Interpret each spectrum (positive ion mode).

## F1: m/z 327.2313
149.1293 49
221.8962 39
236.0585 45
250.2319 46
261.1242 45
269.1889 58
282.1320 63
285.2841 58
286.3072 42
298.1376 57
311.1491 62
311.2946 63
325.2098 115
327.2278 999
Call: Composition C20H32NaO2+; not identified further. Another ion of the same compound would help confirm this. RT 634 s.

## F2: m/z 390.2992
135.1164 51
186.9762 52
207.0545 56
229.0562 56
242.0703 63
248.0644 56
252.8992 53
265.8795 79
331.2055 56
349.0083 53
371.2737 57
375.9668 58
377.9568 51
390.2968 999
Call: Ion formula probably C22H41NNaO3+. Another ion of the same compound would help confirm this. RT 636 s.

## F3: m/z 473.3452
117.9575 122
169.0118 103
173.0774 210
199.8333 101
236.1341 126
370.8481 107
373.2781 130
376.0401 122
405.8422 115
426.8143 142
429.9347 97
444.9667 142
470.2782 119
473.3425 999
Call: No confident match or formula. RT 627 s.

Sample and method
Species: Streptococcus oralis
Mass spectrometer: maXis
Sample metadata: material: biofilm extract
Study: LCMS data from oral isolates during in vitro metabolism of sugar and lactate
Tags: oral bacteria
Repository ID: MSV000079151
